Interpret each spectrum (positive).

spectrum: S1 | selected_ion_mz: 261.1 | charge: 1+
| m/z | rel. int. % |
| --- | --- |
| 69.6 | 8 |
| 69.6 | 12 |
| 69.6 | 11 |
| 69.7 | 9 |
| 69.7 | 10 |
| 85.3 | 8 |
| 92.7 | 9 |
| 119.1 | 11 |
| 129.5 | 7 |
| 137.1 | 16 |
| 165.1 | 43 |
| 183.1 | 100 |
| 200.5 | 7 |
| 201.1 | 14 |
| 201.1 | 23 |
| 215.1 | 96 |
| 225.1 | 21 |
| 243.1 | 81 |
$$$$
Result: Ion formula probably C12H21O6+. Another ion of the same compound would help confirm this. Estimated probability 0.77. Retention time: 5.2 min.

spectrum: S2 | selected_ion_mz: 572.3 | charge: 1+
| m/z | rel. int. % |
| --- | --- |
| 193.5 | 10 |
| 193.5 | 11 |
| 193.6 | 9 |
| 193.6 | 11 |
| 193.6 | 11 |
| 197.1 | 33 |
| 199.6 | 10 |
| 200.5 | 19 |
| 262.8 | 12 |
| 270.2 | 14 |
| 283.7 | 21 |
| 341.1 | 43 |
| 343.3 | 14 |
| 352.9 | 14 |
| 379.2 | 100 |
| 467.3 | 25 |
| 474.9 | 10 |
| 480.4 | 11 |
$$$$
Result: Ion formula probably C27H42NO12+. This scan alone may not settle the call. Retention time: 8.4 min.

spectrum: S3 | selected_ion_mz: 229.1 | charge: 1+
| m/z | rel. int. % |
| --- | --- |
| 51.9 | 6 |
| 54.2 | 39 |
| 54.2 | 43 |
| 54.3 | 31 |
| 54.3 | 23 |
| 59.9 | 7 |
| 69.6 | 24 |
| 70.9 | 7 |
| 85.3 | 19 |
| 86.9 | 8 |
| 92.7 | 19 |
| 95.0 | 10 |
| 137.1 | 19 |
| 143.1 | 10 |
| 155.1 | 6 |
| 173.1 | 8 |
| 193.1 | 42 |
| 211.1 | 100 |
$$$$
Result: Ion formula probably C12H21O4+. Possibly formed in the source. Retention time: 5.3 min.

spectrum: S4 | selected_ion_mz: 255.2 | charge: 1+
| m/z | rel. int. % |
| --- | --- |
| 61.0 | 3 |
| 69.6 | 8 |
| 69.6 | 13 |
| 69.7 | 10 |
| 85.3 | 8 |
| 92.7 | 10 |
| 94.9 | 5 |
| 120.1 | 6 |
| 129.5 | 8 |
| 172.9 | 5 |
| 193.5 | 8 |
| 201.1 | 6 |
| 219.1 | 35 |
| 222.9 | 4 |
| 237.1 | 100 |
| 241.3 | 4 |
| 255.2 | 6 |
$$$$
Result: Ion formula probably C14H23O4+. This scan alone may not settle the call. Estimated probability 0.86. Retention time: 6.8 min.

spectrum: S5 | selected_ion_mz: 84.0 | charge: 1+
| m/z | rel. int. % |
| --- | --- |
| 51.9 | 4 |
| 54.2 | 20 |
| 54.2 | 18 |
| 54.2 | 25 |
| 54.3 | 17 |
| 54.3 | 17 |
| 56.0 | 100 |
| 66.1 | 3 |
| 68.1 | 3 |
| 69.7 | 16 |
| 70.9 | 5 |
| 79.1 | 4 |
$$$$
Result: Ion formula probably C4H6NO+. Possibly formed in the source. Retention time: 1.8 min.

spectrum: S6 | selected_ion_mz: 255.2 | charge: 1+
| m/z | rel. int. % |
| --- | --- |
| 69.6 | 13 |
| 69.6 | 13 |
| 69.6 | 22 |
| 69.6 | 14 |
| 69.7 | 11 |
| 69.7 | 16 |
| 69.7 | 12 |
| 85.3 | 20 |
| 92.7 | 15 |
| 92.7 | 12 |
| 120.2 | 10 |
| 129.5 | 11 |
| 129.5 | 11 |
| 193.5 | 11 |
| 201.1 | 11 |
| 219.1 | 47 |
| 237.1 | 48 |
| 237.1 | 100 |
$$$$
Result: Ion formula probably C14H23O4+. This scan alone may not settle the call. Retention time: 6.0 min.

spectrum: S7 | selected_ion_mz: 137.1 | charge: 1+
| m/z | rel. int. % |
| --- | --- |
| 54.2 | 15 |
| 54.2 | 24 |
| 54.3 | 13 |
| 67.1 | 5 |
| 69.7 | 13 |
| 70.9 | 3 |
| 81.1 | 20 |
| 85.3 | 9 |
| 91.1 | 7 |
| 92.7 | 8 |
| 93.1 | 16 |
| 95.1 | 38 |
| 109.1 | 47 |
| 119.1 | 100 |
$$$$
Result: The ion is C8H9O2+. This scan alone may not settle the call. Retention time: 7.0 min.

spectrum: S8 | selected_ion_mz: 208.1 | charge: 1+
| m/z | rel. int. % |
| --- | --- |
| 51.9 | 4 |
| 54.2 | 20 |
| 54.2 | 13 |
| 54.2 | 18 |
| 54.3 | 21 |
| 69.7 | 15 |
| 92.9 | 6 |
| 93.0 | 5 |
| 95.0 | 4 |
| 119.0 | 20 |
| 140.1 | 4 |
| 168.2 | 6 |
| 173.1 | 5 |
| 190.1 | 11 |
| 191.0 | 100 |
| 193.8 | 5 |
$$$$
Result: Ion formula probably C7H14NO4S+. The call may need more than this one scan. Retention time: 4.3 min.

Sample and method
Organism or sample type: Homo sapiens
Acquired on: LTQ Orbitrap
Treatment: blueberry (Vaccinium corymbosum) supplement
Material: urine
Method: positive ionization, DDA, LTQ Orbitrap
Time: 24 h
Title: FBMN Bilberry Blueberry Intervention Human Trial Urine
Tags: Metabolomics, Clinical trial, Human Urine, High Resolution LC-MS
